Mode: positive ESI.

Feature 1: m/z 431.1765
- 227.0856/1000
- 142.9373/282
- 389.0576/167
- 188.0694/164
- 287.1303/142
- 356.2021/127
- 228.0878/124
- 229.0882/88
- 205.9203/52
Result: Ion formula probably C22H24N4NaO4+. A better scan would help confirm this. Confidence 0.55. tR 1.1 min.

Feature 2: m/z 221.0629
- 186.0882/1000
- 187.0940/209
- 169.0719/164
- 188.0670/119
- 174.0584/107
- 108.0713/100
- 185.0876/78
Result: Ion formula probably C10H10ClN4+. A better scan would help confirm this. tR 1.2 min.

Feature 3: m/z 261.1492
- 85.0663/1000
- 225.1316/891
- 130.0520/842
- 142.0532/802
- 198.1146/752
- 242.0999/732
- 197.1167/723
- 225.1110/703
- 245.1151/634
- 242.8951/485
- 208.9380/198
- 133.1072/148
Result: Ion formula probably C11H21N2O5+. A better scan would help confirm this. Confidence 0.67. tR 1.4 min.
Possible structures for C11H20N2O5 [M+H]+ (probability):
- 0.20 gamma-Glutamylleucine, CC(C)CC(NC(=O)CCC(N)C(=O)O)C(=O)O
- 0.03 gamma-Glu-Ile, CCC(C)C(NC(=O)CCC(N)C(=O)O)C(=O)O
- 0.03 2-[[(4S)-4-amino-4-carboxybutanoyl]amino]hexanoic acid, CCCCC(NC(=O)CCC(N)C(=O)O)C(=O)O
- 0.74 none of these
Peak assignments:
- m/z 85.0663 C5H9O+ (loss of C6H12N2O4)
- m/z 130.0520 C5H8NO3+ (loss of C6H13NO2)
- m/z 198.1146 C10H16NO3+ (loss of CH5NO2)
- m/z 245.1151 C10H17N2O5+ (loss of CH4)

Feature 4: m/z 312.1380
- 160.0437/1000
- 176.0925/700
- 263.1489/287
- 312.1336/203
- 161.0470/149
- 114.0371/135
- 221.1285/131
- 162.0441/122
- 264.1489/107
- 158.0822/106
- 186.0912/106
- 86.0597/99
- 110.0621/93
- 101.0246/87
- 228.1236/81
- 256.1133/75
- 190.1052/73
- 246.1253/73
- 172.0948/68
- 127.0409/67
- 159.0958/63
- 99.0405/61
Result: Small ions: 110.0621 C6H8NO+, 86.0597 C4H8NO+. tR 1.6 min.

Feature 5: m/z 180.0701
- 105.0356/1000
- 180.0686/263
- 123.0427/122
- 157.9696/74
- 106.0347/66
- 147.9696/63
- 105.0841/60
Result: Formula candidates: C6H14NO3S+ (42% of fragment height). tR 1.8 min.

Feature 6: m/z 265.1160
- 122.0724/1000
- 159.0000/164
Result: Ion formula probably C12H17N4OS+. A better scan would help confirm this. Confidence 0.74. tR 1.8 min.
Peak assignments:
- m/z 122.0724 C6H8N3+ (loss of C6H9NOS)

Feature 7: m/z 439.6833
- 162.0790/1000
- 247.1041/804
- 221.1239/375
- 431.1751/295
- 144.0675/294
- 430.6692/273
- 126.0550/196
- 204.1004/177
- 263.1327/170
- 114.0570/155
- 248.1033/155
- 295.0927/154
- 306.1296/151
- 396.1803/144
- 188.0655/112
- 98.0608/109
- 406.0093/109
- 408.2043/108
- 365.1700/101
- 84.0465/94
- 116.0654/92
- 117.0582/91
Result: Small ions: 114.0570 C5H8NO2+, 84.0465 C4H6NO+. tR 2.0 min.

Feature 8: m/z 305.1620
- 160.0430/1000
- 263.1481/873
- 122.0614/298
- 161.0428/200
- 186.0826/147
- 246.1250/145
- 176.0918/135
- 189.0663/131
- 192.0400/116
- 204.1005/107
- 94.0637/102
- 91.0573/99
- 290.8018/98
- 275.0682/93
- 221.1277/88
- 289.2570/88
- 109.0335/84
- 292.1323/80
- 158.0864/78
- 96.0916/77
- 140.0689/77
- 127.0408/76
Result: Ion formula probably C12H26NaO7+. This ion alone may not settle the call. Much of the strong signal is not assigned to this ion. tR 2.0 min.

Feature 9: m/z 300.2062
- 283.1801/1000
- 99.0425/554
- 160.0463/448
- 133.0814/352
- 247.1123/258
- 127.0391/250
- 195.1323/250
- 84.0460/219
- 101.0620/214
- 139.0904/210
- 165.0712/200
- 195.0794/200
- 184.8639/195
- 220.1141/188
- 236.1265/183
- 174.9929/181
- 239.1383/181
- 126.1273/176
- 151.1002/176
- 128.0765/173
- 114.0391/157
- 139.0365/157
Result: Ion formula probably C12H30NO7+. A better scan would help confirm this. tR 2.1 min.

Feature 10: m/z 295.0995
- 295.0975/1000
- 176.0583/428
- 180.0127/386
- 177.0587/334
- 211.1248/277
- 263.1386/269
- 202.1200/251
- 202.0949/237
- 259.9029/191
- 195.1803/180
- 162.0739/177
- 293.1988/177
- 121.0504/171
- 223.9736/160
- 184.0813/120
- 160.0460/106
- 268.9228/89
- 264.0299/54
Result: Ion formula probably C14H11N6O2+. A better scan would help confirm this. tR 2.2 min.

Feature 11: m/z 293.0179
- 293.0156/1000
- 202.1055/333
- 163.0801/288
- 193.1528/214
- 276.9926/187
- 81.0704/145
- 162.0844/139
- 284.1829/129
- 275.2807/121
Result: Ion formula probably C9H10N4NaO2S2+. This ion alone may not settle the call. tR 2.3 min.

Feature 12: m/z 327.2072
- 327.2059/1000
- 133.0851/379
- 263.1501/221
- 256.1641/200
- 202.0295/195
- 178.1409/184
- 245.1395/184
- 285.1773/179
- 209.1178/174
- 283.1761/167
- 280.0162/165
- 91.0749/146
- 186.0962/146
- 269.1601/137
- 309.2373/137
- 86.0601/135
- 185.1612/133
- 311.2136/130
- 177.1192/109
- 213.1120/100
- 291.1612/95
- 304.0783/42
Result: Ion formula probably C14H31O8+. A better scan would help confirm this. tR 2.3 min.

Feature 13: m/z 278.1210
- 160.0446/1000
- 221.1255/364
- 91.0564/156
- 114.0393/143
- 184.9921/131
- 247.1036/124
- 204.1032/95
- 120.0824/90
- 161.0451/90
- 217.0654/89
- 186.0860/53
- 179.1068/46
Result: Formula candidates: C15H20NO2S+ (66% of fragment height). tR 2.4 min.

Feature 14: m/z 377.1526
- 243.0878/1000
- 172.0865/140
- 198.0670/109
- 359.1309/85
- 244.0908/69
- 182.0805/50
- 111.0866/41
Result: [M+H]+ of C17H20N4O6; best candidate, uncertain: Riboflavin, Cc1cc2nc3c(=O)[nH]c(=O)nc-3n(CC(O)C(O)C(O)CO)c2cc1C. A better scan would help confirm this. Confidence 0.52. tR 2.4 min.
Possible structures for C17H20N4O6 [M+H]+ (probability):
- 0.52 Riboflavin, Cc1cc2nc3c(=O)[nH]c(=O)nc-3n(CC(O)C(O)C(O)CO)c2cc1C
- 0.05 Cc1ccc2c(nc3c(=O)[nH]c(=O)nc-3n2CC(O)C(O)C(O)CO)c1C
- 0.43 none of these
Peak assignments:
- m/z 172.0865 C10H10N3+
- m/z 198.0670 C11H8N3O+ (loss of C6H13NO5)

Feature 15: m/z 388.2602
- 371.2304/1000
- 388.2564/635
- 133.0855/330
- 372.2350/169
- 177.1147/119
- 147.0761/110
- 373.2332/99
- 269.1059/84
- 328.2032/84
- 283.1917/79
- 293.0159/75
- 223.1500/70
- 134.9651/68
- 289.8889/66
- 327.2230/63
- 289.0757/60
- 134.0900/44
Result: Likely Octaethylene glycol, OCCOCCOCCOCCOCCOCCOCCOCCO (C16H34O9, [M+NH4]+). A better scan would help confirm this. Confidence 0.85. tR 2.5 min.
Possible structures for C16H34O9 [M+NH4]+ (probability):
- 0.85 Octaethylene glycol, OCCOCCOCCOCCOCCOCCOCCOCCO
- 0.15 none of these
Peak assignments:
- m/z 133.0855 C6H13O3+ (*CCOCCOCCO)
- m/z 177.1147 C8H17O4+ (*CCOCCOCCOCCO)
- m/z 371.2304 C16H35O9+ (loss of NH3)
- m/z 388.2564 C16H38NO9+ precursor

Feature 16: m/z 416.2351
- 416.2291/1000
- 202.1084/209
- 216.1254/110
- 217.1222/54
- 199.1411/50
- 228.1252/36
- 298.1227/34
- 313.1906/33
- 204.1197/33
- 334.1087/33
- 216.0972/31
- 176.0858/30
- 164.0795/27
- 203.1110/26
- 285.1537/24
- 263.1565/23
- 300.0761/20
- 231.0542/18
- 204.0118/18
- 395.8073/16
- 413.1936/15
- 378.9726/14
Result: Ion formula probably C20H34NO8+. A better scan would help confirm this. Confidence 0.65. tR 2.5 min.
Peak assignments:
- m/z 202.1084 C9H16NO4+
- m/z 216.1254 C10H18NO4+
- m/z 217.1222 C14H17O2+ (loss of C6H17NO6)
- m/z 228.1252 C11H18NO4+ (loss of C9H16O4)
- m/z 285.1537 C11H25O8+ (loss of C9H9N)
- m/z 416.2291 C20H34NO8+ precursor

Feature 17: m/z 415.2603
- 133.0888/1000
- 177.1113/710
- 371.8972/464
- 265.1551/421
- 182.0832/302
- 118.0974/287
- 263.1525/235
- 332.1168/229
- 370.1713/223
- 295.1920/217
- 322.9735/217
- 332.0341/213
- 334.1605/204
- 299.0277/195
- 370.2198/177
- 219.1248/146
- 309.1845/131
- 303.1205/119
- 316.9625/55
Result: Ion formula probably C18H39O10+. A better scan would help confirm this. tR 2.6 min.

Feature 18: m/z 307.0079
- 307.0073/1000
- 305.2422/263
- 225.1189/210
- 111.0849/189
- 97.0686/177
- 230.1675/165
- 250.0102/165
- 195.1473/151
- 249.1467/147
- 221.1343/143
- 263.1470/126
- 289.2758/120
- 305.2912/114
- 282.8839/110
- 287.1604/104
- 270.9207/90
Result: Composition C10H9ClN4NaO2S+; not identified further. This ion alone may not settle the call. Much of the strong signal is not assigned to this ion. tR 2.7 min.

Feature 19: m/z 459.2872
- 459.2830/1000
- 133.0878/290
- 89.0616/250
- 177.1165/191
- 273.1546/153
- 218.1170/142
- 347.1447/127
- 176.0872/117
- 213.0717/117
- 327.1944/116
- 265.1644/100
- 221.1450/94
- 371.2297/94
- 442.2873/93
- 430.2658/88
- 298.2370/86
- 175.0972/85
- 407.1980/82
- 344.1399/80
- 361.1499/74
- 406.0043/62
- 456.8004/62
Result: [M+H]+ of C20H42O11; best candidate, uncertain: decaethylene glycol, OCCOCCOCCOCCOCCOCCOCCOCCOCCOCCO. tR 2.7 min.

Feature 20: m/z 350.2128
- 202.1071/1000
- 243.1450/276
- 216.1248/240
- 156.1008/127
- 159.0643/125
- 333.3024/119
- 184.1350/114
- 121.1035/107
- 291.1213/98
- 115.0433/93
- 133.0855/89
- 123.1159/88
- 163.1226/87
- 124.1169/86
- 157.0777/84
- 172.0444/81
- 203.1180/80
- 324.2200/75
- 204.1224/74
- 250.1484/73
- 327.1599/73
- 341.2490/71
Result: Small ions: 121.1035 C9H13+. Formula candidates: C16H33NO5P+ (84% of fragment height). tR 2.7 min.

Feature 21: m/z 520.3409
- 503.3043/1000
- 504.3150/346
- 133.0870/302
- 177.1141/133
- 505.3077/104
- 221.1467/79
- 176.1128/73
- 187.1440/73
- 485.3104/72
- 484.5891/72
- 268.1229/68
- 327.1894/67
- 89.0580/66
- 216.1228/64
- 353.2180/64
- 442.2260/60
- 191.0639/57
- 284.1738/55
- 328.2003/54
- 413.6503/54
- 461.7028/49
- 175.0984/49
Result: Ion formula probably C22H50NO12+. This ion alone may not settle the call. Confidence 0.63. tR 2.8 min.
Peak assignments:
- m/z 133.0870 C6H13O3+
- m/z 175.0984 C8H15O4+
- m/z 177.1141 C8H17O4+
- m/z 216.1228 C10H18NO4+
- m/z 284.1738 C11H26NO7+
- m/z 328.2003 C13H30NO8+ (loss of C9H20O4)
- m/z 503.3043 C22H47O12+ (loss of NH3)

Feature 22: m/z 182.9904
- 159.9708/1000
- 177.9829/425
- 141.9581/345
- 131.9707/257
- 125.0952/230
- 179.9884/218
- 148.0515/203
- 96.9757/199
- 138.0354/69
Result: Reads as inorganic or metal-containing ion. A better scan would help confirm this. Confidence 0.77. tR 2.8 min.

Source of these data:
Organism or sample type: Homo sapiens
Instrument: maXis
Study design: Cultures of human cells and their media were analysed by LC-MS on a maXis instrument.
Preparation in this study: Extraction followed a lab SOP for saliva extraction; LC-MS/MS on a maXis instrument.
Run details: method: maXis; material: cell culture
Project: Human cell cultures
MassIVE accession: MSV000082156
